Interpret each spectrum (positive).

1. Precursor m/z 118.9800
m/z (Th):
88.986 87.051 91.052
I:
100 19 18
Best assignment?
Reads as inorganic or metal-containing ion. A better scan would help confirm this. Estimated probability 0.78. Observed at 681 s.

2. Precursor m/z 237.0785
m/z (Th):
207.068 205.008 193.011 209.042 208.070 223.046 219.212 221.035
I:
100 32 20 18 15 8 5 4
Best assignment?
Reads as siloxane background ion. A better scan would help confirm this. Estimated probability 0.93. Observed at 690 s.

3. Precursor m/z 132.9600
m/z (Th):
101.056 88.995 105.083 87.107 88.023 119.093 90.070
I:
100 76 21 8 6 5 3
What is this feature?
Reads as inorganic or metal-containing ion. A better scan would help confirm this. Estimated probability 0.78. Observed at 699 s.

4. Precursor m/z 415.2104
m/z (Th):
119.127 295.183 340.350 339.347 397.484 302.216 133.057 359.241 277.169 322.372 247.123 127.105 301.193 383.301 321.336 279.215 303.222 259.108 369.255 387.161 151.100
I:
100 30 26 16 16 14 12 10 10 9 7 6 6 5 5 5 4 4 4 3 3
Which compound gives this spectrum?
Ion formula probably C24H31O6+. A better scan would help confirm this. Much of the strong signal is not assigned to this ion. Observed at 699 s.

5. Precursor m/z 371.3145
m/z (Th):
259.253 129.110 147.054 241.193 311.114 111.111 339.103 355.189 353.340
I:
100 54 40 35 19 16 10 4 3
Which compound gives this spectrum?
Ion formula probably C22H43O4+. A better scan would help confirm this. Much of the strong signal is not assigned to this ion. Observed at 704 s.

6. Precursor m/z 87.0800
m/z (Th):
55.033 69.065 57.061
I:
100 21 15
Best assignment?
Ion formula C5H11O+; adduct and structure open. A better scan would help confirm this. Much of the strong signal is not assigned to this ion. Observed at 709 s.

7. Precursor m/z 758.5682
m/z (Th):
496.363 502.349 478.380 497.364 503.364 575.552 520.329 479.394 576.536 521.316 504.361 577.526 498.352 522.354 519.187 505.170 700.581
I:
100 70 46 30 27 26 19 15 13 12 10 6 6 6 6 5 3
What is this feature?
Ion formula probably C42H81NO8P+. Observed at 712 s.

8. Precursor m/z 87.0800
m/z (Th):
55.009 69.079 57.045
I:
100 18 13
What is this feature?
Ion formula probably C5H11O+. A better scan would help confirm this. Much of the strong signal is not assigned to this ion. Observed at 716 s.

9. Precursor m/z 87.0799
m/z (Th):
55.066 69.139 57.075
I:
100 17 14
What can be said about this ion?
Ion formula C5H11O+; adduct and structure open. A better scan would help confirm this. Much of the strong signal is not assigned to this ion. Observed at 716 s.

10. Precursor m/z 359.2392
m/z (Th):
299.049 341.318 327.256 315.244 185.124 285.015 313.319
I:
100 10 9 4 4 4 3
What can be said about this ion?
Reads as siloxane background ion. A better scan would help confirm this. Estimated probability 0.93. Observed at 718 s.

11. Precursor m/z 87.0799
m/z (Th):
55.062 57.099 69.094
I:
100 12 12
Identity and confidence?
Ion formula C5H11O+; adduct and structure open. A better scan would help confirm this. Much of the strong signal is not assigned to this ion. Observed at 718 s.

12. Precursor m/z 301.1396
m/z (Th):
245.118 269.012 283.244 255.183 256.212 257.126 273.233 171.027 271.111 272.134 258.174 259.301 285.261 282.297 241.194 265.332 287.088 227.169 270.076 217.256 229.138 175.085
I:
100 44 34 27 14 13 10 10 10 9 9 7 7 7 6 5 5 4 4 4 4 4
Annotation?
Ion formula C16H22NaO4+; adduct and structure open. Another ion of the same compound would help confirm this. Much of the strong signal is not assigned to this ion. Observed at 719 s.

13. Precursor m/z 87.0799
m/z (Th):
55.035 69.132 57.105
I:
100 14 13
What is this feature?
Ion formula C5H11O+; adduct and structure open. A better scan would help confirm this. Much of the strong signal is not assigned to this ion. Observed at 720 s.

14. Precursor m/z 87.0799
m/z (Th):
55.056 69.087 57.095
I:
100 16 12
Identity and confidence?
Ion C5H11O+, likely [M+H]+ of C5H10O; structure open. Class: Organooxygen compounds. A better scan would help confirm this. Estimated probability 0.92. Observed at 721 s.
Fragment ions: 55.056 C4H7+
Ranked candidates for C5H10O [M+H]+: Pentanal, CCCCC=O (0.06); 2-Pentanone, CCCC(C)=O (0.05); Isovaleraldehyde, CC(C)CC=O (0.04); other (0.85)

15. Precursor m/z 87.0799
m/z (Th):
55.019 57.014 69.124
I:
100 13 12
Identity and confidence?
Ion formula probably C5H11O+. A better scan would help confirm this. Much of the strong signal is not assigned to this ion. Observed at 723 s.

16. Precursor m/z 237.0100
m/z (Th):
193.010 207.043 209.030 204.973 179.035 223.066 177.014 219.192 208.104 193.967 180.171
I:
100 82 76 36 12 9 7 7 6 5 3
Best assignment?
Reads as inorganic or metal-containing ion. A better scan would help confirm this. Estimated probability 0.71. Observed at 724 s.

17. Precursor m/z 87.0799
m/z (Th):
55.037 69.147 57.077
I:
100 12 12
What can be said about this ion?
Ion formula C5H11O+; adduct and structure open. A better scan would help confirm this. Much of the strong signal is not assigned to this ion. Observed at 725 s.

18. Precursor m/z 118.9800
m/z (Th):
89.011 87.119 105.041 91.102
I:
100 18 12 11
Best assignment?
Reads as inorganic or metal-containing ion. A better scan would help confirm this. Estimated probability 0.78. Observed at 725 s.

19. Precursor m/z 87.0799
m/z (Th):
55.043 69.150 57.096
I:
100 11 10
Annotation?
Ion formula probably C5H11O+. A better scan would help confirm this. Much of the strong signal is not assigned to this ion. Observed at 726 s.

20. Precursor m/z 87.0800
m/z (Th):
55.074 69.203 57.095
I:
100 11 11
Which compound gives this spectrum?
Ion formula probably C5H11O+. A better scan would help confirm this. Much of the strong signal is not assigned to this ion. Observed at 727 s.

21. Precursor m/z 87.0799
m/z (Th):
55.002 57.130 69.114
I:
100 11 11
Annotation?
Ion formula probably C5H11O+. A better scan would help confirm this. Much of the strong signal is not assigned to this ion. Observed at 728 s.

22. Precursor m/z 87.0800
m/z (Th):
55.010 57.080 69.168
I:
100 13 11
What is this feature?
Ion formula probably C5H11O+. A better scan would help confirm this. Much of the strong signal is not assigned to this ion. Observed at 728 s.

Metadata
Source: Homo sapiens
Mass spectrometer: LTQ Orbitrap Velos (Thermo Scientific)
Preparation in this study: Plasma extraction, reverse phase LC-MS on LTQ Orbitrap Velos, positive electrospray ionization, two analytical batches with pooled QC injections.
Material: maternal plasma
Study: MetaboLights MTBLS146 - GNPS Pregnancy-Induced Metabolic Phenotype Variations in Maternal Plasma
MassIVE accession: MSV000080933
